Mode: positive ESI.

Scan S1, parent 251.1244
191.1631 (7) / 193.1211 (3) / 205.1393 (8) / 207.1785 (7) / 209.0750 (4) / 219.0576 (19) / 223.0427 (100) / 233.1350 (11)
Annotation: Ion formula probably C12H20NaO4+. This ion alone may not settle the call. Much of the strong signal is not assigned to this ion. Retention time: 550 s.

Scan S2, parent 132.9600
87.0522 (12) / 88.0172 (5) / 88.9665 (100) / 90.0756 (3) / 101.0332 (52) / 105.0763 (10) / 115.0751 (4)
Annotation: Reads as inorganic or metal-containing ion. A better scan would help confirm this. Estimated probability 0.78. Retention time: 569 s.

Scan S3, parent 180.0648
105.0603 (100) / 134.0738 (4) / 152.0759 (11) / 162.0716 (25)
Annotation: Ion formula probably C9H10NO3+. A better scan would help confirm this. Much of the strong signal is not assigned to this ion. Retention time: 569 s.

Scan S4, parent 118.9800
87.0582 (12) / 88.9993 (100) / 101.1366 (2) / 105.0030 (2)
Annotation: Reads as inorganic or metal-containing ion. A better scan would help confirm this. Estimated probability 0.78. Retention time: 571 s.

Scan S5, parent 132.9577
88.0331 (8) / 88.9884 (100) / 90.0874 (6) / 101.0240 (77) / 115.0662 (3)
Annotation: Reads as inorganic or metal-containing ion. A better scan would help confirm this. Estimated probability 0.72. Retention time: 589 s.

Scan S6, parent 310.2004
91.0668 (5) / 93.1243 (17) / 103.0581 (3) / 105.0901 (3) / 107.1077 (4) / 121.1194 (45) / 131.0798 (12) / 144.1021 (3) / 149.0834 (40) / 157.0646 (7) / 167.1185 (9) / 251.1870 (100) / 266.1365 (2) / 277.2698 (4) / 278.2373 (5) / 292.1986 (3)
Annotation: Ion formula probably C15H29NNaO4+. This ion alone may not settle the call. Estimated probability 0.63. Retention time: 620 s.

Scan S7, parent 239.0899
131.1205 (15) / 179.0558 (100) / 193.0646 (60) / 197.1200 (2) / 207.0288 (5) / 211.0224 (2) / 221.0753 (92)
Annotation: Ion formula probably C12H15O5+. A better scan would help confirm this. Much of the strong signal is not assigned to this ion. Retention time: 628 s.

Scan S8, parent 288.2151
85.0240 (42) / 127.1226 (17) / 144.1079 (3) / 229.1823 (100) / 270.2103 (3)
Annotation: Ion formula probably C15H30NO4+. A better scan would help confirm this. Much of the strong signal is not assigned to this ion. Retention time: 628 s.

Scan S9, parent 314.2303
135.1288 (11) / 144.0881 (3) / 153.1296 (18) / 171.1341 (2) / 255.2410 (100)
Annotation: Ion formula probably C17H32NO4+. A better scan would help confirm this. Much of the strong signal is not assigned to this ion. Retention time: 639 s.

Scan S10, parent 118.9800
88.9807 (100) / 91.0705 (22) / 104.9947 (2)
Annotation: Reads as inorganic or metal-containing ion. A better scan would help confirm this. Estimated probability 0.78. Retention time: 655 s.

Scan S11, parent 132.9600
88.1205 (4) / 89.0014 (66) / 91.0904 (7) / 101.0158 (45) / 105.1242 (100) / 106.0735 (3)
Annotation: Reads as inorganic or metal-containing ion. A better scan would help confirm this. Estimated probability 0.78. Retention time: 662 s.

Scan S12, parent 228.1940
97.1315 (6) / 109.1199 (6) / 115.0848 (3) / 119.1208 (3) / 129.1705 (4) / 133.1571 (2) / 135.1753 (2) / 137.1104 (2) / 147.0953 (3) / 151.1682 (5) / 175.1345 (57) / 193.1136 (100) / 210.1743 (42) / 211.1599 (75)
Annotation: Ion formula probably C13H26NO2+. A better scan would help confirm this. Much of the strong signal is not assigned to this ion. Retention time: 666 s.

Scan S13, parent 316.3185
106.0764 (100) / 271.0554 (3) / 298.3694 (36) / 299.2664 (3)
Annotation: Ion formula probably C19H42NO2+. A better scan would help confirm this. Retention time: 671 s.

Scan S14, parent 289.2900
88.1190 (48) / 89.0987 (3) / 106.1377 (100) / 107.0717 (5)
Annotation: Ion formula probably C17H38NO2+. What was isolated is the M+1 isotope of that ion. Retention time: 676 s.

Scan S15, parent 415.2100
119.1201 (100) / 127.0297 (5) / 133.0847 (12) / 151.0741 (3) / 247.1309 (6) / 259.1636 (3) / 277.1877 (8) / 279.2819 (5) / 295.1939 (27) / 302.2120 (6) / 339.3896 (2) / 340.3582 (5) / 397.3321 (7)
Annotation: Ion formula probably C22H32NaO6+. A better scan would help confirm this. Much of the strong signal is not assigned to this ion. Retention time: 683 s.

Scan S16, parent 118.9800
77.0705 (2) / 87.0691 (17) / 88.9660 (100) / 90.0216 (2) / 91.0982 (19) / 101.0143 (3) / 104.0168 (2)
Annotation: Reads as inorganic or metal-containing ion. A better scan would help confirm this. Estimated probability 0.78. Retention time: 694 s.

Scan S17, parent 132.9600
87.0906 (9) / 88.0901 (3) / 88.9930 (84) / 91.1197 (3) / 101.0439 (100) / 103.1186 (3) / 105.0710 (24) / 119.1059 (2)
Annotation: Reads as inorganic or metal-containing ion. A better scan would help confirm this. Estimated probability 0.78. Retention time: 698 s.

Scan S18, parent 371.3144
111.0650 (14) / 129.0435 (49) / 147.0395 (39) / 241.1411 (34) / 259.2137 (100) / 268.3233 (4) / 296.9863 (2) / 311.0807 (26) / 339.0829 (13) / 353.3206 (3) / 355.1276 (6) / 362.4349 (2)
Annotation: Ion formula probably C22H43O4+. A better scan would help confirm this. Much of the strong signal is not assigned to this ion. Retention time: 708 s.

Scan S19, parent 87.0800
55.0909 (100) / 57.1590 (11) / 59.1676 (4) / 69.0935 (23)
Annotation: Ion formula probably C5H11O+. Much of the strong signal is not assigned to this ion. Retention time: 708 s.

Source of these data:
Sample origin: Homo sapiens
Acquired on: LTQ Orbitrap Velos (Thermo Scientific)
Study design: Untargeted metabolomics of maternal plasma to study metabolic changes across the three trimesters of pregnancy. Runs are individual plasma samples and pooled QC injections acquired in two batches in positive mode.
Material: maternal plasma
Title: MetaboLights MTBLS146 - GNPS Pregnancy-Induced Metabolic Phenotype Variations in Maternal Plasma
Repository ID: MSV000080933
